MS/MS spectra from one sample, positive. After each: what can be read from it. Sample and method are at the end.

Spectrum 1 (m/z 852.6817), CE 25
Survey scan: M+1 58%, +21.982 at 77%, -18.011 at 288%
86.097   48 [C5H12N+]
104.107   11
125.000   15
146.982   39
184.073   1000 [C5H15NO4P+]
185.076   10
647.596   13
669.577   39
711.618   40
793.569   38
852.670   106
Annotation: C50H95NO7P+; most likely C50H94NO7P as [M+H]+. No structure assigned. Eluted at 13.1 min.

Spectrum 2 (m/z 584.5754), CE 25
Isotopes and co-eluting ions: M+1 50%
236.237   22
262.252   1000 [C18H32N+]
264.268   42 [C18H34N+]
340.357   17
584.576   118 [precursor]
Annotation: A weak lead: Cer 40:2;O2, C40H77NO3, [M+H-2H2O]+. This ion alone may not settle the call. Eluted at 13.2 min.

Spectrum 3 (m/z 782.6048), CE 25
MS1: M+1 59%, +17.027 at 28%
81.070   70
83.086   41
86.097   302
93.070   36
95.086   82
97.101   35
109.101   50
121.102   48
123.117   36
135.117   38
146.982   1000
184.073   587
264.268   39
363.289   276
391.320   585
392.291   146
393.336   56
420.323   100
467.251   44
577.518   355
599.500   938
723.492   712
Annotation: Ion formula probably C45H85NO7P+. Eluted at 13.2 min.

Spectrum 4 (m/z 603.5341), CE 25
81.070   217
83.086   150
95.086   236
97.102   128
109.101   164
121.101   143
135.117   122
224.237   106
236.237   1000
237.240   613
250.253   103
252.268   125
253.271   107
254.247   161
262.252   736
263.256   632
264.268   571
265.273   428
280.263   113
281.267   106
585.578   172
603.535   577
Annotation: Ion formula probably C39H71O4+. This spectrum alone may not be enough to confirm it. Some main peaks are unassigned, so the spectrum may be mixed. The spectrum may be mixed. Eluted at 13.1 min.

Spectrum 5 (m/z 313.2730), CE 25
81.070   70 [C6H9+]
83.086   64 [C6H11+]
85.102   85 [C6H13+]
95.086   118 [C7H11+]
97.101   48 [C7H13+]
103.076   13 [C5H11O2+]
109.101   63 [C8H13+]
111.117   20 [C8H15+]
113.097   11 [C7H13O+]
121.101   12 [C9H13+ (C10H24O3 lost)]
123.117   36 [C9H15+ (C10H22O3 lost)]
137.133   22 [C10H17+ (C9H20O3 lost)]
207.210   11 [C15H27+ (C4H10O3 lost)]
217.194   24 [C16H25+ (C3H12O3 lost)]
225.222   13 [C15H29O+ (C4H8O2 lost)]
235.205   19 [C16H27O+ (C3H10O2 lost)]
239.237   36 [C16H31O+ (C3H6O2 lost)]
253.216   18 [C16H29O2+ (C3H8O lost)]
257.247   53 [C16H33O2+ (C3H4O lost)]
271.226   82
295.241   14
313.274   1000 [precursor]
Annotation: Likely the lipid MG 16:0 (C19H38O4, [M+H-H2O]+). Eluted at 13.2 min.

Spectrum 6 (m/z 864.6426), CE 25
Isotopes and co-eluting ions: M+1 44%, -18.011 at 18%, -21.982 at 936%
86.097   118 [C5H12N+]
104.107   11
125.000   16
146.981   271 [C2H5NaO4P+]
184.073   1000
659.596   91
681.578   341
805.569   231
864.648   340 [precursor]
Annotation: Ion formula probably C48H92NNaO8P+. Likely class: Glycerophospholipids. Eluted at 13.0 min.

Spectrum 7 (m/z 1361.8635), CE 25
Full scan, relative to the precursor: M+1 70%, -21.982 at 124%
388.120   14
730.238   6
996.730   172 [C54H103NNaO13+]
1158.783   52
1361.861   1000 [precursor]
Annotation: C68H126N2NaO23+; most likely C68H126N2O23 as [M+Na]+. No structure assigned. Eluted at 13.1 min.
Ranked candidates for C68H126N2O23 [M+Na]+: iGb4Cer d18:1/24:0, CCCCCCCCCCCCCC=CC(O)C(COC1OC(CO)C(OC2OC(CO)C(O)C(OC3OC(CO)C(O)C(OC4OC(CO)C(O)C(O)C4NC(C)=O)C3O)C2O)C(O)C1O)NC(=O)CCCCCCCCCCCCCCCCCCCCCCC, p=5% | Gb4Cer d18:1/24:0, CCCCCCCCCCCCCC=CC(O)C(COC1OC(CO)C(OC2OC(CO)C(OC3OC(CO)C(O)C(OC4OC(CO)C(O)C(O)C4NC(C)=O)C3O)C(O)C2O)C(O)C1O)NC(=O)CCCCCCCCCCCCCCCCCCCCCCC, p=5% | not listed, p=90%

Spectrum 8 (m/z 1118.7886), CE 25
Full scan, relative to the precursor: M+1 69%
85.029   23
91.039   18
97.029   14
127.039   16
145.049   19
252.268   89 [C17H34N+]
264.268   1000 [C18H34N+]
282.279   101 [C18H36NO+]
368.388   30
602.622   34
614.622   155
616.638   75 [C42H82NO+]
632.633   210 [C42H82NO2+]
794.684   29
956.737   37
1118.791   193 [precursor]
Annotation: [M+H-H2O]+ of C60H113NO18; a weak lead is CCCCCCCCCCCCCC=CC(O)C(COC1OC(CO)C(OC2OC(CO)C(OC3OC(CO)C(O)C(O)C3O)C(O)C2O)C(O)C1O)NC(=O)CCCCCCCCCCCCCCCCCCCCCCC or something close to it. Likely class: Sphingolipids. Eluted at 13.2 min.
Ranked candidates for C60H113NO18 [M+H-H2O]+: CCCCCCCCCCCCCC=CC(O)C(COC1OC(CO)C(OC2OC(CO)C(OC3OC(CO)C(O)C(O)C3O)C(O)C2O)C(O)C1O)NC(=O)CCCCCCCCCCCCCCCCCCCCCCC, p=25% | CCCCCCCCCCCCCC=CC(O)C(COC1OC(CO)C(O)C(OC2OC(CO)C(O)C(O)C2O)C1OC1OC(CO)C(O)C(O)C1O)NC(=O)CCCCCCCCCCCCCCCCCCCCCCC, p=7% | CCCCCCCCCCCCCC=CC(O)C(COC1OC(COC2OC(CO)C(OC3OC(CO)C(O)C(O)C3O)C(O)C2O)C(O)C(O)C1O)NC(=O)CCCCCCCCCCCCCCCCCCCCCCC, p=6% | iGb3Cer d18:1/24:0, CCCCCCCCCCCCCC=CC(O)C(COC1OC(CO)C(OC2OC(CO)C(O)C(OC3OC(CO)C(O)C(O)C3O)C2O)C(O)C1O)NC(=O)CCCCCCCCCCCCCCCCCCCCCCC, p=6% | not listed, p=56%

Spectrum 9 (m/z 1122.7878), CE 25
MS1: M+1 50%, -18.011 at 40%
75.098   15
99.951   15
184.073   38
238.251   37
250.252   271 [C17H32N+]
252.268   95 [C17H34N+]
264.268   1000 [C18H34N+]
265.271   26
268.263   38
282.278   121 [C18H36NO+]
354.373   25
588.606   32
600.608   197
602.620   28
618.617   678 [C41H80NO2+]
780.666   50
940.887   21
942.714   53
1104.768   81
Annotation: C59H112NO18+; most likely C59H111NO18 as [M+H]+. No structure assigned. Eluted at 13.0 min.
Ranked candidates for C59H111NO18 [M+H]+: CCCCCCCCCCCCCC=CC(O)C(COC1OC(CO)C(OC2OC(CO)C(OC3OC(CO)C(O)C(O)C3O)C(O)C2O)C(O)C1O)NC(=O)CCCCCCCCCCCCCCCCCCCCCC, p=12% | iGb3Cer d18:1/23:0, CCCCCCCCCCCCCC=CC(O)C(COC1OC(CO)C(OC2OC(CO)C(O)C(OC3OC(CO)C(O)C(O)C3O)C2O)C(O)C1O)NC(=O)CCCCCCCCCCCCCCCCCCCCCC, p=10% | CCCCCCCCCCCCCC=CC(O)C(COC1OC(COC2OC(CO)C(OC3OC(CO)C(O)C(O)C3O)C(O)C2O)C(O)C(O)C1O)NC(=O)CCCCCCCCCCCCCCCCCCCCCC (in silico), p=9% | CCCCCCCCCCCCCCC=CC(O)C(COC1OC(COC2OC(CO)C(OC3OC(CO)C(O)C(O)C3O)C(O)C2O)C(O)C(O)C1O)NC(=O)CCCCCCCCCCCCCCCCCCCCC, p=3% | not listed, p=66%

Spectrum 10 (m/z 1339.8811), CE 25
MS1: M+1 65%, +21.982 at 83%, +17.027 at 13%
84.045   23
126.055   136 [C6H8NO2+]
138.055   38
144.066   34
163.061   12
168.065   23
186.076   109 [C8H12NO4+]
204.086   404 [C8H14NO5+]
252.268   78 [C17H34N+]
264.268   1000 [C18H34N+]
282.279   119 [C18H36NO+]
292.299   19
366.138   30
368.388   24
602.622   33
614.622   164
616.638   29
632.632   638
794.684   62
956.738   82
1118.791   106
1321.867   21
Annotation: C68H127N2O23+; most likely C68H126N2O23 as [M+H]+. No structure assigned. Likely class: Sphingolipids. Eluted at 13.1 min.
Ranked candidates for C68H126N2O23 [M+H]+: Gb4Cer d18:1/24:0, CCCCCCCCCCCCCC=CC(O)C(COC1OC(CO)C(OC2OC(CO)C(OC3OC(CO)C(O)C(OC4OC(CO)C(O)C(O)C4NC(C)=O)C3O)C(O)C2O)C(O)C1O)NC(=O)CCCCCCCCCCCCCCCCCCCCCCC, p=7% | iGb4Cer d18:1/24:0, CCCCCCCCCCCCCC=CC(O)C(COC1OC(CO)C(OC2OC(CO)C(O)C(OC3OC(CO)C(O)C(OC4OC(CO)C(O)C(O)C4NC(C)=O)C3O)C2O)C(O)C1O)NC(=O)CCCCCCCCCCCCCCCCCCCCCCC, p=5% | not listed, p=88%

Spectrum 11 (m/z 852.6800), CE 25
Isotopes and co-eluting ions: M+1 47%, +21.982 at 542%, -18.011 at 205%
86.097   73 [C5H12N+]
125.000   18
146.981   75
162.955   36
184.073   1000 [C5H15NO4P+]
185.076   32
186.077   13
647.596   21
669.577   72
711.619   35
793.570   109
Annotation: C50H95NO7P+; most likely C50H94NO7P as [M+H]+. No structure assigned. Likely class: Glycerophospholipids. Eluted at 13.0 min.

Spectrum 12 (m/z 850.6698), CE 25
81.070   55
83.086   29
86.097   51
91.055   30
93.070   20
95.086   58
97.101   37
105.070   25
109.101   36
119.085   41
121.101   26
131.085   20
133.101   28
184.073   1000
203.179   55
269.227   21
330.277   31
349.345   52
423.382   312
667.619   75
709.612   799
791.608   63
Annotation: Small ions: 95.086 C7H11+, 86.097 C5H12N+, 81.070 C6H9+. The spectrum may be mixed. Eluted at 13.1 min.

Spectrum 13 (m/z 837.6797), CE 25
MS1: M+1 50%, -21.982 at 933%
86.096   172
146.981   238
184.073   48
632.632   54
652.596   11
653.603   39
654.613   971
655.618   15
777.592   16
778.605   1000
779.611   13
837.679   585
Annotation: Ion formula C47H95N2NaO6P+; adduct and structure open. Eluted at 13.0 min.

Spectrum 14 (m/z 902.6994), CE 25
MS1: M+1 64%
86.097   40
104.107   11
125.000   20
184.073   1000 [C5H15NO4P+]
902.694   77 [precursor]
Annotation: Likely the lipid PC O-46:7 (C54H96NO7P, [M+H]+). Eluted at 13.2 min.

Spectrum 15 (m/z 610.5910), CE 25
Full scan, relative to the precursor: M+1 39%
239.095   14
262.252   1000 [C18H32N+]
264.268   464 [C18H34N+]
285.009   11
299.062   15
355.069   54
356.071   13
610.591   273 [precursor]
Annotation: Ion formula probably C42H76NO+. Eluted at 13.2 min.

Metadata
Organism: Homo sapiens
MS platform: ABI Sciex 6600 TripleTOF
Material: Cultured cells
Genotype: circLARP2 knockout
Strain: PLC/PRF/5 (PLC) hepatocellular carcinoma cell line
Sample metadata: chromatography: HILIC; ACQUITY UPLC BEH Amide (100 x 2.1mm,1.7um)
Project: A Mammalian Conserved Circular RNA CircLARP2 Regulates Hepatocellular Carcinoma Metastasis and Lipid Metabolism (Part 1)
